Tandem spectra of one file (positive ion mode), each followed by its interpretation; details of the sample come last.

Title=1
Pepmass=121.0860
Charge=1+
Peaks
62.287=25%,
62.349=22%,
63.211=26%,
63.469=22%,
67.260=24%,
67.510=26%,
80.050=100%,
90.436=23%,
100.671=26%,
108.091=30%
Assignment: Tentative composition C5H13O3+. This scan alone may not settle the call. Much of the strong signal is not assigned to this ion. Elutes at 1226 s. Collision energy 35.

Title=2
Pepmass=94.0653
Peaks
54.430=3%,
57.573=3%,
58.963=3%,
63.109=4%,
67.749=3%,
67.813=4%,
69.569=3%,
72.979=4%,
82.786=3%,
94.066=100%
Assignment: Ion formula C6H8N+; adduct and structure open. This scan alone may not settle the call. Elutes at 1227 s. Collision energy 35.

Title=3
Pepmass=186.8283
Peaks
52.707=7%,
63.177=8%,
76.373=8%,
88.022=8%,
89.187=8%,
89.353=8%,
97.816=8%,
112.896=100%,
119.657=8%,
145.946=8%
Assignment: Reads as inorganic or metal-containing ion. This scan alone may not settle the call. Elutes at 1228 s. Collision energy 35.

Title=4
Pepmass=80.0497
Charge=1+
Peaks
51.023=1% = C4H3+ loss of CH3N,
53.039=7% = C4H5+ loss of HCN,
80.050=100% = C5H6N+ (precursor)
Assignment: Ion formula C5H6N+; adduct and structure open. Elutes at 1229 s. Collision energy 35.

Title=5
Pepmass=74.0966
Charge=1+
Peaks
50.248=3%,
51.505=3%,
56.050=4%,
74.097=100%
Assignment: Tentative composition C4H12N+. This scan alone may not settle the call. Elutes at 1230 s. Collision energy 35.

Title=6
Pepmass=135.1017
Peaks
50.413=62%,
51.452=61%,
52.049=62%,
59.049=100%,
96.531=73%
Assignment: Ion formula C6H15O3+; adduct and structure open. This scan alone may not settle the call. Much of the strong signal is not assigned to this ion. Elutes at 1231 s. Collision energy 35.

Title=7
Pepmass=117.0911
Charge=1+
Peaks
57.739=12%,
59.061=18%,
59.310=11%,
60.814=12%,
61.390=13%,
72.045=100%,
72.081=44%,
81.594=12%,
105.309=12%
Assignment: Likely formula C6H12O2 ([M+H]+, ion C6H13O2+). Much of the strong signal is not assigned to this ion. Elutes at 1231 s. Collision energy 35.

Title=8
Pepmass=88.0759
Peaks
60.045=83% = C2H6NO+ loss of C2H4,
70.065=27% = C4H8N+ loss of H2O,
79.372=9%,
85.486=9%,
88.076=100% = C4H10NO+ (precursor)
Assignment: Likely formula C4H9NO ([M+H]+, ion C4H10NO+). Elutes at 1232 s. Collision energy 35.
Candidates for C4H9NO [M+H]+, with the chance of each: N-ethylacetamide, CCNC(C)=O: 0.14; not listed: 0.86

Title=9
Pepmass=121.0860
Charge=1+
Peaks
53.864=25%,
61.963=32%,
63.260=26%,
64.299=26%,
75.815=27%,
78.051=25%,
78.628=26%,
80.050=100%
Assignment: Tentative composition C5H13O3+. Much of the strong signal is not assigned to this ion. Elutes at 1232 s. Collision energy 35.

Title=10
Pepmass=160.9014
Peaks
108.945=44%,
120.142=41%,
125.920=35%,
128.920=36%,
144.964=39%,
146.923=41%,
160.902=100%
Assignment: Reads as inorganic or metal-containing ion. Elutes at 1233 s. Collision energy 35.

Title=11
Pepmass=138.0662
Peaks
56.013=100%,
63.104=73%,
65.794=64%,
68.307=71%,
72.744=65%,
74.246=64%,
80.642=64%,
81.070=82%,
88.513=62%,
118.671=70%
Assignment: Tentative composition C6H8N3O+. Much of the strong signal is not assigned to this ion. Elutes at 1233 s. Collision energy 35.

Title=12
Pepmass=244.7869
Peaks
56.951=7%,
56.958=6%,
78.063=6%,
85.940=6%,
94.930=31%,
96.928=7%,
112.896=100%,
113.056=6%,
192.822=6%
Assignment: Reads as inorganic or metal-containing ion. This scan alone may not settle the call. Elutes at 1234 s. Collision energy 35.

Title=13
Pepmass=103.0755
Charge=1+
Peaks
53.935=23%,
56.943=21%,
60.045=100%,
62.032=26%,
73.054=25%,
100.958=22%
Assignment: Tentative composition C5H11O2+. Possibly formed in the source. Much of the strong signal is not assigned to this ion. Elutes at 1234 s. Collision energy 35.

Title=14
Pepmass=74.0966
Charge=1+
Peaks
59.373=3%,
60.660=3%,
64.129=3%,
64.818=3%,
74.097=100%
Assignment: Tentative composition C4H12N+. This scan alone may not settle the call. Elutes at 1235 s. Collision energy 35.

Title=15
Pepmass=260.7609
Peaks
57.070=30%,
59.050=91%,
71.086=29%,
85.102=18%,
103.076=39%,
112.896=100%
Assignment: Low-mass fragments fit 59.050 C3H7O+, 57.070 C4H9+. The spectrum may be mixed. Elutes at 1236 s. Collision energy 35.

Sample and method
Organism: Vibrio cholerae
MS platform: Thermo Fusion Orbitrap
Study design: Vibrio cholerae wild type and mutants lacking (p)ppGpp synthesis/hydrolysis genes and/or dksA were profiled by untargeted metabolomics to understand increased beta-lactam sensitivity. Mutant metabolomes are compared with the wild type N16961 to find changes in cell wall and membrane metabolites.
Genotype: wild type
Material: bacterial cells
Strain: N16961 background
Method: hilic pos
Sample: sample source: Bacterial origin
Study: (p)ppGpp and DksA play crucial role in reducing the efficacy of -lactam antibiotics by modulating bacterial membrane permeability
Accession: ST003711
